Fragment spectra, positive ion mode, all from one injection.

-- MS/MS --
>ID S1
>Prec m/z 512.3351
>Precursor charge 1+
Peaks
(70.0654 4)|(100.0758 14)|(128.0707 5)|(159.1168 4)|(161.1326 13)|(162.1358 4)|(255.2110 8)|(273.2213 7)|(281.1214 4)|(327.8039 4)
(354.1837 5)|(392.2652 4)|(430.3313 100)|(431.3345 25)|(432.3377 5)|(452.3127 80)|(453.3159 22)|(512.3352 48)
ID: Likely formula C29H47NO5 ([M+Na]+, ion C29H47NNaO5+). Observed at 3.7 min.
Assigned peaks: 70.0654 C4H8N+; 100.0758 C5H10NO+; 128.0707 C6H10NO2+; 159.1168 C12H15+; 161.1326 C12H17+; 255.2110 C19H27+; 273.2213 C19H29O+; 430.3313 C27H44NO3+ (C2H3NaO2 lost); 452.3127 C27H43NNaO3+ (C2H4O2 lost); 512.3352 C29H47NNaO5+ (precursor)
Possible structures for C29H47NO5 [M+Na]+ (probability): CC(=O)OC1CC(CO)CNC12OC1CC3C4CCC5CC(O)CCC5(C)C4CCC3(C)C1C2C (in silico) (9%); CC(=O)OC1CCC2(C)C(CCC3C2CCC2(C)C3CC3OC4(NCC(CO)CC4O)C(C)C32)C1 (in silico) (6%); none of these (85%)

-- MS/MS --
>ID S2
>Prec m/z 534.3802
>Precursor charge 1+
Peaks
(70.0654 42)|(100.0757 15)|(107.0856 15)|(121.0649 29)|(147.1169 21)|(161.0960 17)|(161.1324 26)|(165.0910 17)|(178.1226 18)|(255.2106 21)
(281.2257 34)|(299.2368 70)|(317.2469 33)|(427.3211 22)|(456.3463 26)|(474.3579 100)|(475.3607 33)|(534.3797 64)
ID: Formula candidates: C31H52NO6+ (91% of fragment height). If C31H52NO6+: main product ions: 474.3579 C29H48NO4+, 456.3463 C29H46NO3+, 427.3211 C28H43O3+, 317.2469 C21H33O2+, 299.2368 C21H31O+, 281.2257 C21H29+, 255.2106 C19H27+, 178.1226 C11H16NO+, 165.0910 C10H13O2+, 161.1324 C12H17+, 161.0960 C11H13O+, 147.1169 C11H15+, 121.0649 C8H9O+, 107.0856 C8H11+, 100.0757 C5H10NO+, 70.0654 C4H8N+. Observed at 3.7 min.

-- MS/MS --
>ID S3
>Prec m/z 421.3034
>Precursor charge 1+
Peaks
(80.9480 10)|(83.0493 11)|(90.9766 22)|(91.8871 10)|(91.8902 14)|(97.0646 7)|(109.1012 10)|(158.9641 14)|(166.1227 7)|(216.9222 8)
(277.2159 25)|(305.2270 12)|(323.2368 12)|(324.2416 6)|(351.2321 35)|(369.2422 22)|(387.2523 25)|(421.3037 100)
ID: Fragments with one fitting formula: 166.1227 C10H16NO+, 109.1012 C8H13+, 97.0646 C6H9O+, 83.0493 C5H7O+. Observed at 3.9 min.

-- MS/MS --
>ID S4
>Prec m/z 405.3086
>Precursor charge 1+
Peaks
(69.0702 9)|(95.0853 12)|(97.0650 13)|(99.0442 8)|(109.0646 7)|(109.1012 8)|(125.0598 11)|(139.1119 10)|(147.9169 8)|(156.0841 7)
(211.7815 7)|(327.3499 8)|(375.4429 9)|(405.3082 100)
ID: Likely formula C22H42N2O3 ([M+Na]+, ion C22H42N2NaO3+). This ion alone may not settle the call. Observed at 3.9 min.
Assigned peaks: 69.0702 C5H9+; 95.0853 C7H11+; 97.0650 C6H9O+; 99.0442 C5H7O2+; 109.0646 C7H9O+; 109.1012 C8H13+; 125.0598 C7H9O2+; 139.1119 C9H15O+; 405.3082 C22H42N2NaO3+ (precursor)

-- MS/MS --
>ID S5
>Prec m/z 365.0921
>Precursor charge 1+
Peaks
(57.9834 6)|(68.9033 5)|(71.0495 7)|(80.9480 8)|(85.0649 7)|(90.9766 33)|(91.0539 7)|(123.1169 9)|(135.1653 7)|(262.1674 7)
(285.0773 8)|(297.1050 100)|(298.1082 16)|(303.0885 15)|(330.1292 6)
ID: Fragments with one fitting formula: 123.1169 C9H15+, 91.0539 C7H7+, 85.0649 C5H9O+, 71.0495 C4H7O+. Observed at 4.0 min.

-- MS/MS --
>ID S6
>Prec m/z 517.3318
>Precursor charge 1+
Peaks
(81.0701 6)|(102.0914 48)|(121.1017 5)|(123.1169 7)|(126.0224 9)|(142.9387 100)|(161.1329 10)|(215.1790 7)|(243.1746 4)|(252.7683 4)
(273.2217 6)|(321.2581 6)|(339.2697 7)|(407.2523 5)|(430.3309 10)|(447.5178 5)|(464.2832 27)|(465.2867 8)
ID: Fragments with one fitting formula: 161.1329 C12H17+, 123.1169 C9H15+, 121.1017 C9H13+, 102.0914 C5H12NO+, 81.0701 C6H9+. Observed at 4.1 min.

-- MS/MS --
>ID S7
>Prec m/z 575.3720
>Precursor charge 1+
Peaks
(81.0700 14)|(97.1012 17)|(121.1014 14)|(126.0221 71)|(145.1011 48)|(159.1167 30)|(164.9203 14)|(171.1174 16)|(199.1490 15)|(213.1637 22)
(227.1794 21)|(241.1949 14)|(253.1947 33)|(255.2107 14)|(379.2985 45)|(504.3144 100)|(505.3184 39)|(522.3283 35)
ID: Tentatively CC(CCCC(C)C1CCC2C3C(O)CC4CC(O)CCC4(C)C3CC(O)C12C)C(=O)NCCS(=O)(=O)O or a related isomer (C29H51NO7S, [M+NH4]+). Class: Steroids and steroid derivatives. Observed at 4.2 min.
Assigned peaks: 81.0700 C6H9+; 97.1012 C7H13+; 121.1014 C9H13+; 126.0221 C2H8NO3S+; 145.1011 C11H13+; 159.1167 C12H15+; 171.1174 C13H15+; 199.1490 C15H19+; 213.1637 C16H21+; 227.1794 C17H23+; 241.1949 C18H25+; 253.1947 C19H25+; 255.2107 C19H27+; 379.2985 C19H43N2O3S+; 504.3144 C29H46NO4S+ (H9NO3 lost)
Possible structures for C29H51NO7S [M+NH4]+ (probability): CC(CCCC(C)C1CCC2C3C(O)CC4CC(O)CCC4(C)C3CC(O)C12C)C(=O)NCCS(=O)(=O)O (25%); none of these (75%)

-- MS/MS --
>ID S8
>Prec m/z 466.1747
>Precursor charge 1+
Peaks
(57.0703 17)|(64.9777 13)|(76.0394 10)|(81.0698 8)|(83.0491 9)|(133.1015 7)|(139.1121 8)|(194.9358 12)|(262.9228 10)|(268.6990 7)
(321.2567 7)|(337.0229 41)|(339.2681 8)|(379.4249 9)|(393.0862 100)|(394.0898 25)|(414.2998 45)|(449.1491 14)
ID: Precursor loses NH3 to 449.1491. Fragments with one fitting formula: 139.1121 C9H15O+, 133.1015 C10H13+, 83.0491 C5H7O+, 81.0698 C6H9+, 76.0394 C2H6NO2+, 57.0703 C4H9+. Observed at 4.4 min.

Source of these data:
Organism or sample type: Homo sapiens
Instrument: Q Exactive
Study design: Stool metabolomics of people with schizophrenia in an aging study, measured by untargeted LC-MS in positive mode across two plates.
Clinical group: schizophrenia
Method: positive mode, Q Exactive
Material: stool
Data set: Schizophrenia and aging study
Accession: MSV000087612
